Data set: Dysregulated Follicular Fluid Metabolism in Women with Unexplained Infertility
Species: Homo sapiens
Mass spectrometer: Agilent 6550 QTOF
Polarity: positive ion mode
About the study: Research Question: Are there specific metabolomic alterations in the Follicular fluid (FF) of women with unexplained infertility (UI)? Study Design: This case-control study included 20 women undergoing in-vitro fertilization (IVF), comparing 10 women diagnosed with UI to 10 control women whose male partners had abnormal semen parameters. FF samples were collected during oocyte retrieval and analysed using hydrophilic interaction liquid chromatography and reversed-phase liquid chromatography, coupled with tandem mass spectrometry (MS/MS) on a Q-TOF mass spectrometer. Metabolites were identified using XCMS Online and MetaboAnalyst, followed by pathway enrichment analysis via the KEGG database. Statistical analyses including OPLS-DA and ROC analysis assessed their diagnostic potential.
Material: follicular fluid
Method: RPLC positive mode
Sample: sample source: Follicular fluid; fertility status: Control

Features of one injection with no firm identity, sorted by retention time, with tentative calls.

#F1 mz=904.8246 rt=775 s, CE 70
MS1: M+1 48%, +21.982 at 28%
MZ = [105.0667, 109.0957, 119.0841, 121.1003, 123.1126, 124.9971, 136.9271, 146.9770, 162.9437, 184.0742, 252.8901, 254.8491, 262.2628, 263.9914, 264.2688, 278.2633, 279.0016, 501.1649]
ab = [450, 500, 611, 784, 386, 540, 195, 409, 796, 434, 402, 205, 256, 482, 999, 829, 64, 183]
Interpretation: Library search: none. No confident formula. Fragments with one fitting formula: 121.1003 C9H13+, 119.0841 C9H11+.

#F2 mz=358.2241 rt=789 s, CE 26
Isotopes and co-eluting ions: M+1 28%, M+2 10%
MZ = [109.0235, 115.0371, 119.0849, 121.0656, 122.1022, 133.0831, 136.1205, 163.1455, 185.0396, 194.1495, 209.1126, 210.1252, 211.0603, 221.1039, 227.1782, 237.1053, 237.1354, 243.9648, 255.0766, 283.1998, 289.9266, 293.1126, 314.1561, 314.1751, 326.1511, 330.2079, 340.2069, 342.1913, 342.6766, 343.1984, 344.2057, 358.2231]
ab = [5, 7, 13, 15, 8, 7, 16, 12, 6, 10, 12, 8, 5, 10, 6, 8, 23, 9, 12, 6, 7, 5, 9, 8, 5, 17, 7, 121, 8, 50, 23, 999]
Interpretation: Tentative composition C24H28N3+.
Peak assignments: m/z 358.2231 C24H28N3+ (precursor); m/z 343.1984 C23H25N3+•; m/z 342.1913 C23H24N3+ loss of CH4; m/z 237.1354 C16H17N2+ loss of C8H11N; m/z 221.1039 C15H13N2+ loss of C9H15N; m/z 210.1252 C15H16N+ loss of C9H12N2; m/z 163.1455 C12H19+ loss of C12H9N3; m/z 119.0849 C9H11+
Possible structures for C24H28N3 [M]+ (probability): CNc1ccc(C(=C2C=CC(=[N+](C)C)C=C2)c2ccc(N(C)C)cc2)cc1 0.30; none of these 0.70

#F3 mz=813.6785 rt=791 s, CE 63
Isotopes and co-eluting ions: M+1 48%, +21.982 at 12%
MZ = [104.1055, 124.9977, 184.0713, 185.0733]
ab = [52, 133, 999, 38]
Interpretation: Likely the lipid SM 42:2;O2 (C47H93N2O6P, [M+H]+).
Peak assignments: m/z 184.0713 C5H15NO4P+; m/z 104.1055 C5H14NO+

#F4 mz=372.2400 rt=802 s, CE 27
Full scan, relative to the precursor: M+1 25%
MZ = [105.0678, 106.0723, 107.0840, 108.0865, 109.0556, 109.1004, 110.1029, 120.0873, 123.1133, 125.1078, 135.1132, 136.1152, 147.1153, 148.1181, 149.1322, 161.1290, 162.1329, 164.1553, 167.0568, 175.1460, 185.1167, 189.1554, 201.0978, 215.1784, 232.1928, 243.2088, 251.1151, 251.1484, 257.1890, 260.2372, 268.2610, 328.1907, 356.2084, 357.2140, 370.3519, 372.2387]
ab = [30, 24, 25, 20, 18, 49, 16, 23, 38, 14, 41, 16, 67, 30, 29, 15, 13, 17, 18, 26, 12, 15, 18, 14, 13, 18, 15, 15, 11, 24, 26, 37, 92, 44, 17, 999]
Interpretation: [M]+ of C25H30N3; best candidate, uncertain: Gentian violet cation, CN(C)c1ccc(C(=C2C=CC(=[N+](C)C)C=C2)c2ccc(N(C)C)cc2)cc1.

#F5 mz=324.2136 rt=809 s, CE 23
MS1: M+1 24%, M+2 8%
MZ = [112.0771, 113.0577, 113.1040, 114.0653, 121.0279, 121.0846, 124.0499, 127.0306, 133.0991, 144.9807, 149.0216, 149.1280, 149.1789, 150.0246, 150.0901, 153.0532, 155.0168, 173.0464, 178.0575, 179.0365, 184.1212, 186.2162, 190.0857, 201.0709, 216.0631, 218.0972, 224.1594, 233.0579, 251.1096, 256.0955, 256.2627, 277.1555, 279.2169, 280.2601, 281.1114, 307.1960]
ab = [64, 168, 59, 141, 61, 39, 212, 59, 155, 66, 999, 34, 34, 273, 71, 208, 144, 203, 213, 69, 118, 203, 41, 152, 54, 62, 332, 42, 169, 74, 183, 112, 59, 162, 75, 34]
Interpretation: Tentative composition C18H30NO4+.

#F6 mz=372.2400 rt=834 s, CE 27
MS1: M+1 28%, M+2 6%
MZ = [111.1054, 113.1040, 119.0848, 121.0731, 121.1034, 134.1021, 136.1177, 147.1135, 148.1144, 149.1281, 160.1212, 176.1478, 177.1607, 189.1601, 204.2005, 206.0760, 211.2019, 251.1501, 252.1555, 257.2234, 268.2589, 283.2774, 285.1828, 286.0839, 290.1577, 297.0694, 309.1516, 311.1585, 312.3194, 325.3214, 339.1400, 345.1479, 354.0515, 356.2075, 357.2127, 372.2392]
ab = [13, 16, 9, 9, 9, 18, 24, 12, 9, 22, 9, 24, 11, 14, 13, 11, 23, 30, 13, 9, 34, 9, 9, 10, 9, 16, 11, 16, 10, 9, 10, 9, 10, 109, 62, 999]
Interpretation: [M]+ of C25H30N3; best candidate, uncertain: Gentian violet cation, CN(C)c1ccc(C(=C2C=CC(=[N+](C)C)C=C2)c2ccc(N(C)C)cc2)cc1.

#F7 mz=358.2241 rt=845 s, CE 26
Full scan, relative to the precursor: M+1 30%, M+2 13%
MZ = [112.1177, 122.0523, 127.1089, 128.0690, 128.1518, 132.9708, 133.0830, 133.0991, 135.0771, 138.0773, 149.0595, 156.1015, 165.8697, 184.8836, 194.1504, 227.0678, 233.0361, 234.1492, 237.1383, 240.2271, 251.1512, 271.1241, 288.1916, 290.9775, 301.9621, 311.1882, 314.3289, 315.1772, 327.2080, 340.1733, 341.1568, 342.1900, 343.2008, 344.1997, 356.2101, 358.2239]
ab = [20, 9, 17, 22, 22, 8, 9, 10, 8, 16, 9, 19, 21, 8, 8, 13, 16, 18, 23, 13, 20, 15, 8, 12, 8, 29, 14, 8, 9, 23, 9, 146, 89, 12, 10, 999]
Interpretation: Tentative composition C24H28N3+.

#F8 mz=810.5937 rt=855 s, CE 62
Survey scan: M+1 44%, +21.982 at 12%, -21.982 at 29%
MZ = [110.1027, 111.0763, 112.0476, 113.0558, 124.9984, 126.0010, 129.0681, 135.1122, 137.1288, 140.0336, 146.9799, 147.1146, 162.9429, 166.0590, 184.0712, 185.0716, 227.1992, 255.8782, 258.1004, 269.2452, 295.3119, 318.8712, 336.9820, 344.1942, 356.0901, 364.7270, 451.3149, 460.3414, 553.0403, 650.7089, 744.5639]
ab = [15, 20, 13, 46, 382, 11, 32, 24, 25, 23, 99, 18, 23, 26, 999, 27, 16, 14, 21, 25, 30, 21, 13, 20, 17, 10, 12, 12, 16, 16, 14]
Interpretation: Ion C46H85NO8P+, likely [M+H]+ of C46H84NO8P; structure open.
Peak assignments: m/z 184.0712 C5H15NO4P+; m/z 124.9984 C2H6O4P+

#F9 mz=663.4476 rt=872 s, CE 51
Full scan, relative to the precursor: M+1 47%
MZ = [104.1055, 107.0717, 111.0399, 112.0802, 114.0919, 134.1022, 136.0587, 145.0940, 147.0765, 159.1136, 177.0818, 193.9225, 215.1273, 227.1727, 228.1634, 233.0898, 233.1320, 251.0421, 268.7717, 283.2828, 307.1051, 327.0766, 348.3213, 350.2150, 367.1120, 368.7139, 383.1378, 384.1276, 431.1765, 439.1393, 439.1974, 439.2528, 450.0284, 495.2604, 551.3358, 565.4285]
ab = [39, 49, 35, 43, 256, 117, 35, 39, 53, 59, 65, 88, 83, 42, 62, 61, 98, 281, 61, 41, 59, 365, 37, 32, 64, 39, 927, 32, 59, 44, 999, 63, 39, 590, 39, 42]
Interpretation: Ion C42H64O4P+, likely [M+H]+ of C42H63O4P; structure open.
Peak assignments: m/z 495.2604 C30H40O4P+ loss of C12H24; m/z 439.1974 C26H32O4P+; m/z 383.1378 C22H24O4P+; m/z 307.1051 C16H20O4P+; m/z 233.0898 C10H18O4P+
Possible structures for C42H63O4P [M+H]+ (probability): Tris(2,4-di-tert-butylphenyl)phosphate, CC(C)(C)c1ccc(OP(=O)(Oc2ccc(C(C)(C)C)cc2C(C)(C)C)Oc2ccc(C(C)(C)C)cc2C(C)(C)C)c(C(C)(C)C)c1 0.30; tris[2-(2,4,4-trimethylpentan-2-yl)phenyl] phosphate, CC(C)(C)CC(C)(C)c1ccccc1OP(=O)(Oc1ccccc1C(C)(C)CC(C)(C)C)Oc1ccccc1C(C)(C)CC(C)(C)C 0.05; tris(3,4-ditert-butylphenyl) phosphate, CC(C)(C)c1ccc(OP(=O)(Oc2ccc(C(C)(C)C)c(C(C)(C)C)c2)Oc2ccc(C(C)(C)C)c(C(C)(C)C)c2)cc1C(C)(C)C 0.05; tris(2,5-ditert-butylphenyl) phosphate, CC(C)(C)c1ccc(C(C)(C)C)c(OP(=O)(Oc2cc(C(C)(C)C)ccc2C(C)(C)C)Oc2cc(C(C)(C)C)ccc2C(C)(C)C)c1 0.04; none of these 0.56

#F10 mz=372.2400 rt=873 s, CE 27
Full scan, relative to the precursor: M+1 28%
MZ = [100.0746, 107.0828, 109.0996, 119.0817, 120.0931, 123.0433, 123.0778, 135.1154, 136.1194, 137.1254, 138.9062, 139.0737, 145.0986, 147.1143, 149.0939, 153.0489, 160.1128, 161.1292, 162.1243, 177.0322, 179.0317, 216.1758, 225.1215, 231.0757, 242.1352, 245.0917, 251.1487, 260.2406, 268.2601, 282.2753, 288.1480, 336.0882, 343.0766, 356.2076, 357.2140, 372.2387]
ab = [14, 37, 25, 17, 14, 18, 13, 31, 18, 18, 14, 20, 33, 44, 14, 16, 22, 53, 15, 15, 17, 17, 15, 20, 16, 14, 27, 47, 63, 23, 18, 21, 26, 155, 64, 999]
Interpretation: [M]+ of C25H30N3; best candidate, uncertain: Gentian violet cation, CN(C)c1ccc(C(=C2C=CC(=[N+](C)C)C=C2)c2ccc(N(C)C)cc2)cc1.

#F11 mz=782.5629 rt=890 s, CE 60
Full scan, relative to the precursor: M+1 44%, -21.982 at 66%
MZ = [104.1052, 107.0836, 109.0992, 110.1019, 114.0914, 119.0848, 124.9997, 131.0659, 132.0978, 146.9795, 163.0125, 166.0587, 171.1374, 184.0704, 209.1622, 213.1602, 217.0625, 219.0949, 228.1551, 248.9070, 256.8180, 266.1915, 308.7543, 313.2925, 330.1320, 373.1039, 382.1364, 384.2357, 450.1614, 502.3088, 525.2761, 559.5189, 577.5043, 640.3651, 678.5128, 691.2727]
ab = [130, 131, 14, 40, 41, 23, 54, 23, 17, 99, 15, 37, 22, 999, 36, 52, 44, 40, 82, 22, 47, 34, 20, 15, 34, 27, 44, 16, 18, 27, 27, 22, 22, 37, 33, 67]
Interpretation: Ion C44H81NO8P+, likely [M+H]+ of C44H80NO8P; structure open.
Peak assignments: m/z 382.1364 C18H25NO6P+; m/z 217.0625 C16H9O+; m/z 213.1602 C16H21+; m/z 184.0704 C5H15NO4P+; m/z 107.0836 C8H11+; m/z 104.1052 C5H14NO+

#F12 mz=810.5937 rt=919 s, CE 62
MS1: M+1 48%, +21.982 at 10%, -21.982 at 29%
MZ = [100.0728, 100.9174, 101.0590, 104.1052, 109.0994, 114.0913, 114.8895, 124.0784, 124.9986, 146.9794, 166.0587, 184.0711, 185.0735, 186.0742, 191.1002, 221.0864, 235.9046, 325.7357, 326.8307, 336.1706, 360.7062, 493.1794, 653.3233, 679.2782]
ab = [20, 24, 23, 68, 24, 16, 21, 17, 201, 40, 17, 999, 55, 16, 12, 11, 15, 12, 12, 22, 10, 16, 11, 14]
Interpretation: Ion C46H85NO8P+, likely [M+H]+ of C46H84NO8P; structure open.
Peak assignments: m/z 184.0711 C5H15NO4P+; m/z 124.9986 C2H6O4P+; m/z 104.1052 C5H14NO+

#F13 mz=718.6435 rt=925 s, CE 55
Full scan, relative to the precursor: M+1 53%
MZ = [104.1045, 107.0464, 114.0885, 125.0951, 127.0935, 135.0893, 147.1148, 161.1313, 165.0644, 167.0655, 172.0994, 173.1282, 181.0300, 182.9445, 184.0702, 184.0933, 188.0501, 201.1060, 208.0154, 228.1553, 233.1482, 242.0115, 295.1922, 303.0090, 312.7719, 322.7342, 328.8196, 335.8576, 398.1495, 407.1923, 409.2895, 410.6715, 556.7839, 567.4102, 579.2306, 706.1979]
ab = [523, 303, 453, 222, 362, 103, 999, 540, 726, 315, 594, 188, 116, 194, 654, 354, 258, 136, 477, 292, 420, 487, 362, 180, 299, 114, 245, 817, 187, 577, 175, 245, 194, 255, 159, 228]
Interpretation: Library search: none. No confident formula. Fragments with one fitting formula: 161.1313 C12H17+, 147.1148 C11H15+, 135.0893 C8H11N2+, 125.0951 C8H13O+.

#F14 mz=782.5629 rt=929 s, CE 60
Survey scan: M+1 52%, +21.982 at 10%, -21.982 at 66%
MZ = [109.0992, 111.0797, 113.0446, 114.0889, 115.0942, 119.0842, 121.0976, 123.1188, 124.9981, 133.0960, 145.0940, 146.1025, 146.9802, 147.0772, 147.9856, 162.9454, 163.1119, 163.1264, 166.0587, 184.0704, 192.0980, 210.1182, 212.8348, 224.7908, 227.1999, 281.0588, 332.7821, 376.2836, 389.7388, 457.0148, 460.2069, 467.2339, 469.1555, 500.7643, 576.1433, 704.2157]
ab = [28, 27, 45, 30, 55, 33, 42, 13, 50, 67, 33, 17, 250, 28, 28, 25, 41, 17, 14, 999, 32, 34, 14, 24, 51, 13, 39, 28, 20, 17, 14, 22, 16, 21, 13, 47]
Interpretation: Tentatively the lipid PC 36:4 (C44H80NO8P, [M+H]+).
Peak assignments: m/z 184.0704 C5H15NO4P+; m/z 124.9981 C2H6O4P+

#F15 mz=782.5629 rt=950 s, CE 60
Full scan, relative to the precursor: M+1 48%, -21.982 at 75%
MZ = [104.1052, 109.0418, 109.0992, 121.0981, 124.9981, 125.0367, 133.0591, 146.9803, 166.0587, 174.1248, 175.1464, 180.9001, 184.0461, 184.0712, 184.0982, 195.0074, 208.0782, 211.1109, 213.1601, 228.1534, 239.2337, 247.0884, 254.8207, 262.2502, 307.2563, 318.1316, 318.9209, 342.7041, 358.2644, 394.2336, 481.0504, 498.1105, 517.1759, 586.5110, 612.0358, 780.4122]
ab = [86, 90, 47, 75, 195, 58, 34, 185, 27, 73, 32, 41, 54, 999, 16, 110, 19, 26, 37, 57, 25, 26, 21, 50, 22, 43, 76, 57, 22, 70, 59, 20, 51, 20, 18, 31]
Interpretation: Tentatively the lipid PC 36:4 (C44H80NO8P, [M+H]+).
Peak assignments: m/z 394.2336 C25H32NO3+; m/z 318.1316 C17H20NO5+; m/z 262.2502 C18H32N+; m/z 184.0712 C5H15NO4P+; m/z 174.1248 C12H16N+; m/z 124.9981 C2H6O4P+; m/z 109.0992 C8H13+; m/z 104.1052 C5H14NO+

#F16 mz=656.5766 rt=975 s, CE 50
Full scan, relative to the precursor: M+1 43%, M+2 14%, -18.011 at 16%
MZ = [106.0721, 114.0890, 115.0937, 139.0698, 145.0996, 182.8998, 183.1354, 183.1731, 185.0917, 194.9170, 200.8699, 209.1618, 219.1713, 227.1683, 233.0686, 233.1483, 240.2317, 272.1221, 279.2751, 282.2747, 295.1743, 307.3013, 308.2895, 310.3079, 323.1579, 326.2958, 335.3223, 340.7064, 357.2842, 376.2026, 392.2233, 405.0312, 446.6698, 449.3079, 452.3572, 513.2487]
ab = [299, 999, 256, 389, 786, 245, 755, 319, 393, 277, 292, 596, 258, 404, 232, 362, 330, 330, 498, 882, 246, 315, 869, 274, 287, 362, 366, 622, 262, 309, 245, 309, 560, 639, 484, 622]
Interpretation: Tentative composition C39H78NO6+. This scan alone may not settle the call. Much of the strong signal is not assigned to this ion.
